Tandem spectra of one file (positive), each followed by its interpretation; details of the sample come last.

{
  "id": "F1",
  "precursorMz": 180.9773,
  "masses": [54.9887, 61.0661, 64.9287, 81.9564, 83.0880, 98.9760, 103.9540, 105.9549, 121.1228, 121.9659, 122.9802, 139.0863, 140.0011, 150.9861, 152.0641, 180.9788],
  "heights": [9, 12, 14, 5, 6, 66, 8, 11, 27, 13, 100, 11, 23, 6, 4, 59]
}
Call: Likely inorganic or metal-containing ion. It comes off at 757 s.

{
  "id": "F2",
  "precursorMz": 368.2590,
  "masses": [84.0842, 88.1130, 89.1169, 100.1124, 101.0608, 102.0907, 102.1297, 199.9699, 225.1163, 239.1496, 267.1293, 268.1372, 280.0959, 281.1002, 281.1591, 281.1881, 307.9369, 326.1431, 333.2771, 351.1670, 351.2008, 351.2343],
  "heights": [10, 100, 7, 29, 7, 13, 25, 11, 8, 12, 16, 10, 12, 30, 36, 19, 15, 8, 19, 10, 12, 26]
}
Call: Precursor loses NH3 to 351.2343. Fragments with one fitting formula: 101.0608 C5H9O2+, 100.1124 C6H14N+, 88.1130 C5H14N+. It comes off at 809 s.

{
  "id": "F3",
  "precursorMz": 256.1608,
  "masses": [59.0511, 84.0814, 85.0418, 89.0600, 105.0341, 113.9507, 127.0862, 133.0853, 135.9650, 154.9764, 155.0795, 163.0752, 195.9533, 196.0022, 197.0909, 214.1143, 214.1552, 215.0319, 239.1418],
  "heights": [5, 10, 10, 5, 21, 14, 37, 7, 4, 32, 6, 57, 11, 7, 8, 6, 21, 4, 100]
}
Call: No annotation. It comes off at 819 s.

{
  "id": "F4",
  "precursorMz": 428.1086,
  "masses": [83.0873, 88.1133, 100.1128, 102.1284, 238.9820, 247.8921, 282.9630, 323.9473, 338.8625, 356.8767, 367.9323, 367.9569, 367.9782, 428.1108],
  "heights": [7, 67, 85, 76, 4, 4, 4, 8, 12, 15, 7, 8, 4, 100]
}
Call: Fragments with one fitting formula: 102.1284 C6H16N+, 100.1128 C6H14N+. It comes off at 896 s.

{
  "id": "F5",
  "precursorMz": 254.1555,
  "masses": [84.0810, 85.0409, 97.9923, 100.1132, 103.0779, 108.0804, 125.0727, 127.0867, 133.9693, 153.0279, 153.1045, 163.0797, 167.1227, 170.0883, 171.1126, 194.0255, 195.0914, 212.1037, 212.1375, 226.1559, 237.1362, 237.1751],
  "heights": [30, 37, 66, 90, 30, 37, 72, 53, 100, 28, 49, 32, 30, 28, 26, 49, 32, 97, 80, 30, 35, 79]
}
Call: Fragments with one fitting formula: 108.0804 C7H10N+, 100.1132 C6H14N+, 84.0810 C5H10N+. Possible markers: 84.0810 (lysine or pipecolate immonium). It comes off at 950 s.

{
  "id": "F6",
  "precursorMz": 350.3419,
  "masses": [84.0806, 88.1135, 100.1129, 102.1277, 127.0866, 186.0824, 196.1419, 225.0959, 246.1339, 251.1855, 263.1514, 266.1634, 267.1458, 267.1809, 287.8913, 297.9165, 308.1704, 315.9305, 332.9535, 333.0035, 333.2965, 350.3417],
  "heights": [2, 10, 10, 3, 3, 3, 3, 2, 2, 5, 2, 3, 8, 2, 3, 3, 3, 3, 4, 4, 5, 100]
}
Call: Tentative composition C23H44NO+. It comes off at 1034 s.

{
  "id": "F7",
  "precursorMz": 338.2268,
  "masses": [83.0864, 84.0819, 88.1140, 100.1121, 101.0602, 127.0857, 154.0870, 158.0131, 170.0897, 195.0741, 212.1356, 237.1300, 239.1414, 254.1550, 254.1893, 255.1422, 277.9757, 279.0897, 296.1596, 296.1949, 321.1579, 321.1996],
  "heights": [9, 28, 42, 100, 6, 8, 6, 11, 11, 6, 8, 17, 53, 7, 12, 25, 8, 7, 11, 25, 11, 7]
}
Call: Fragments with one fitting formula: 101.0602 C5H9O2+, 100.1121 C6H14N+, 83.0864 C6H11+. It comes off at 1039 s.

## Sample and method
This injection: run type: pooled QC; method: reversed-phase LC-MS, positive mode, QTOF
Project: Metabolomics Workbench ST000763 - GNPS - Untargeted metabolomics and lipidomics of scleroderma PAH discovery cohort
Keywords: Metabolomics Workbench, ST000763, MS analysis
